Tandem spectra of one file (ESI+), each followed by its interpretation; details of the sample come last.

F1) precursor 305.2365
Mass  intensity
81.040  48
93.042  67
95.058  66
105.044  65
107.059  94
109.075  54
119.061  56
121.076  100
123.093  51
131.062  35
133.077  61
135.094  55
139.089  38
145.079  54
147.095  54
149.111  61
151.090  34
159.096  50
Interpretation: No annotation. RT 227 s.

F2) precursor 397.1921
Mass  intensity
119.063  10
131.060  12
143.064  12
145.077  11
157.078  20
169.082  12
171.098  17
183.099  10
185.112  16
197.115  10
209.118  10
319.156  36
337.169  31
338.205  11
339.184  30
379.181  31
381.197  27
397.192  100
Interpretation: Neutral losses: H2O to 379.181, C2H4O2 to 337.169. RT 230 s.

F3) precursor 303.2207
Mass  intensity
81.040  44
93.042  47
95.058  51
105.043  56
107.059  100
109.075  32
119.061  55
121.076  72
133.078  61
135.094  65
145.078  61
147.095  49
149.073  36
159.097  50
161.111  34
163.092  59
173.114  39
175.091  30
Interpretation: No annotation. RT 230 s.

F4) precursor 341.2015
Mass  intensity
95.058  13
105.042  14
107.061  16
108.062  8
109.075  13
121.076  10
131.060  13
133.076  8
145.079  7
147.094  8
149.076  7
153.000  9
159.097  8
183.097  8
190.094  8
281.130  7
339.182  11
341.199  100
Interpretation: Small ions: 133.076 C8H9N2+, 131.060 C8H7N2+, 121.076 C7H9N2+. RT 228 s.

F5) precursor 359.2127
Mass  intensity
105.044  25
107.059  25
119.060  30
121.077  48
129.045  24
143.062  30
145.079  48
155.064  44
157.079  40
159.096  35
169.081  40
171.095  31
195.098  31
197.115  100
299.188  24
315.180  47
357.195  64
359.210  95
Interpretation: Small ions: 129.045 C8H5N2+, 119.060 C7H7N2+. RT 231 s.

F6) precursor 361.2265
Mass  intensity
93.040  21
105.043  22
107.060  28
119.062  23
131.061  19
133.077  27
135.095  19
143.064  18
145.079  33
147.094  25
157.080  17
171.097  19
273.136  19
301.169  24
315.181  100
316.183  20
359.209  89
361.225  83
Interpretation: No annotation. RT 226 s.

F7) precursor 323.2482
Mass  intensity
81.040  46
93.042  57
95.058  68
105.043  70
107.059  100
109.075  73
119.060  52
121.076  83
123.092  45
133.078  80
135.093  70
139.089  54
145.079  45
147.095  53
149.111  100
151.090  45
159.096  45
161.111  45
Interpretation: Small ions: 121.076 C7H9N2+, 119.060 C7H7N2+. RT 227 s.

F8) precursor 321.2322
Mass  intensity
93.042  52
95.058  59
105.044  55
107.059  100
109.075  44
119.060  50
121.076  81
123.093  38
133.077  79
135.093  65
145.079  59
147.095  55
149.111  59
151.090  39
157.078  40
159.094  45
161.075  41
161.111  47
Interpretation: Small ions: 121.076 C7H9N2+, 119.060 C7H7N2+. RT 225 s.

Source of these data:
Sample origin: Sarcophyton glaucum
MS platform: maXis
Preparation in this study: Dried coral extracted with dichloromethane-methanol (1:1); reverse-phase C18 LC, ESI positive mode on a Bruker maXis QTOF.
Study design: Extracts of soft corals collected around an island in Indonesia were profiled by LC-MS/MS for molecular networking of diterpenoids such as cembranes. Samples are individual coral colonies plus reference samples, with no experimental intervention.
Method: C18 reverse phase, ESI positive, maXis
Extract: dichloromethane-methanol (1:1)
Material: soft coral, dried
Setting: marine, 5-30 m depth
Title: Indonesian Marine Soft Coral in Sabang Island 2020
